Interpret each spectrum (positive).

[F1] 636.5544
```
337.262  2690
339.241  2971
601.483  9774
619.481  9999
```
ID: Ion formula probably C39H74NO5+. This scan alone may not settle the call. Much of the strong signal is not assigned to this ion. Eluted at 22.5 min.

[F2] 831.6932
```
125.000  364
184.073  9999 C5H15NO4P+
```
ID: Ion C47H96N2O7P+, likely [M+H]+ of C47H95N2O7P; structure open. Confidence 0.83. Eluted at 22.5 min.

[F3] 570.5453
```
93.069  288 C7H9+
95.085  2458 C7H11+
96.092  244
97.101  588 C7H13+
98.103  97
103.138  120
104.145  82
107.085  306 C8H11+
109.101  1561 C8H13+
110.107  164
111.080  106 C7H11O+
111.117  469 C8H15+
114.132  93
115.138  111
121.101  1161 C9H13+
123.117  823 C9H15+
125.133  178 C9H17+
130.160  87
135.117  1203 C10H15+
136.123  88
137.132  452 C10H17+
139.112  168 C9H15O+
144.176  121
149.132  560 C11H17+
151.148  195 C11H19+
153.127  158 C10H17O+
158.192  189
163.148  194 C12H19+
172.207  185
207.210  218 C15H27+
225.221  1460 C15H29O+
254.285  798
271.290  90
272.296  1642
299.258  126 C18H35O3+
570.547  9999 precursor
```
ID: Ion formula probably C35H72NO4+. This scan alone may not settle the call. Confidence 0.64. Eluted at 22.6 min.

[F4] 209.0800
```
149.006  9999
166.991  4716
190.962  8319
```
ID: Ion formula probably C11H13O4+. This scan alone may not settle the call. Much of the strong signal is not assigned to this ion. Eluted at 22.8 min.

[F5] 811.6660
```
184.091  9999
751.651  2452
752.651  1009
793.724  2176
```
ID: Ion formula probably C47H92N2O6P+. This scan alone may not settle the call. Much of the strong signal is not assigned to this ion. Eluted at 22.4 min.

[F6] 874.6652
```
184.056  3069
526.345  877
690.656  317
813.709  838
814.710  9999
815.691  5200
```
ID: Ion formula probably C52H93NO7P+. This scan alone may not settle the call. Much of the strong signal is not assigned to this ion. Eluted at 22.8 min.

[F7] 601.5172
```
91.054  199 C7H7+
93.069  674 C7H9+
95.085  3054 C7H11+
97.101  956 C7H13+
105.070  224 C8H9+
107.085  684 C8H11+
109.101  2220 C8H13+
111.080  214 C7H11O+
111.117  507 C8H15+
119.085  276 C9H11+
121.101  1556 C9H13+
123.117  1300 C9H15+
125.096  178 C8H13O+
133.101  490 C10H13+
135.117  1567 C10H15+
137.132  752 C10H17+
139.112  204 C9H15O+
147.117  461 C11H15+
149.132  919 C11H17+
151.148  486 C11H19+
161.132  483 C12H17+
163.148  608 C12H19+
165.163  277 C12H21+
175.148  501 C13H19+
177.164  256 C13H21+
189.164  221 C14H21+
245.226  534 C18H29+
247.242  520 C18H31+
263.237  1634 C18H31O+
265.252  771 C18H33O+
339.289  249 C21H39O3+
509.471  325 C36H61O+ loss of C3H8O3
527.482  1222 C36H63O2+ loss of C3H6O2
545.493  1771 C36H65O3+ loss of C3H4O
583.509  164 C39H67O3+ loss of H2O
601.519  9999 precursor
```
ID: Ion formula probably C39H69O4+. Confidence 0.85. Eluted at 22.4 min.

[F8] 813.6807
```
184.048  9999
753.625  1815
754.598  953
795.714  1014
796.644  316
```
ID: Ion formula probably C47H94N2O6P+. Eluted at 22.6 min.

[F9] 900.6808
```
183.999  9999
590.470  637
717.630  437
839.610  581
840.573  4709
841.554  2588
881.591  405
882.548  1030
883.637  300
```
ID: Ion formula probably C54H95NO7P+. This scan alone may not settle the call. Eluted at 22.7 min.

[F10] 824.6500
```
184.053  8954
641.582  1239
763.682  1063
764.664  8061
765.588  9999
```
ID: Composition C48H91NO7P+; not identified further. Class: Glycerophospholipids. This scan alone may not settle the call. Confidence 0.91. Eluted at 22.6 min.

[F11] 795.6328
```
146.982  1389 C2H5NaO4P+
612.569  9999
613.573  1505
736.560  4455 C41H80NNaO6P+ loss of C3H9N
737.564  705
795.634  348 precursor
```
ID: Ion C44H89N2NaO6P+, likely [M+Na]+ of C44H89N2O6P; structure open. Class: Sphingolipids. Confidence 0.78. Eluted at 22.6 min.

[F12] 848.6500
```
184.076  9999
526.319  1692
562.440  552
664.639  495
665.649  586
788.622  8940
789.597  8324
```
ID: Ion formula probably C50H91NO7P+. This scan alone may not settle the call. Eluted at 22.7 min.

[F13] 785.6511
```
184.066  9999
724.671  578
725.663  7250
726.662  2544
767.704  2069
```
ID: Ion formula probably C45H90N2O6P+. Eluted at 22.4 min.

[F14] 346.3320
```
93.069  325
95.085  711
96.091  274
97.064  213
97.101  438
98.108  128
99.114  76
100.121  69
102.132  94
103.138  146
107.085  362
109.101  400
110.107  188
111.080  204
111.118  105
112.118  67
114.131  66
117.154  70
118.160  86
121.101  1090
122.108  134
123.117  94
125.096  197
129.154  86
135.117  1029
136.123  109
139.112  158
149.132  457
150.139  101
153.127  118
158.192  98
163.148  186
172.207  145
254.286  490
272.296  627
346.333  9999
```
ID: Low-mass fragments fit 139.112 C9H15O+, 135.117 C10H15+, 125.096 C8H13O+, 123.117 C9H15+, 121.101 C9H13+, 111.080 C7H11O+, 109.101 C8H13+, 107.085 C8H11+, 97.101 C7H13+, 97.064 C6H9O+, 95.085 C7H11+, 93.069 C7H9+. No formula scored well. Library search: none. Eluted at 22.6 min.

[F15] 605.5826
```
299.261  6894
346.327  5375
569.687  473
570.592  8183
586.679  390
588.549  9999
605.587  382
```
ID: Reads as inorganic or metal-containing ion. Confidence 0.80. Eluted at 22.6 min.

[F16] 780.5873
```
389.328  3991 C25H43NO2+•
392.277  9999 C23H38NO4+
639.553  445
762.644  1431
```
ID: A weak lead: PE 40:3, C45H84NO8P, [M+H-H2O]+. Confidence 0.68. Eluted at 22.7 min.

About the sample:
Species: Homo sapiens
MS platform: LTQ Velos ETD
Method: LC-MS/MS lipidomics positive mode
Material: blood plasma
Clinical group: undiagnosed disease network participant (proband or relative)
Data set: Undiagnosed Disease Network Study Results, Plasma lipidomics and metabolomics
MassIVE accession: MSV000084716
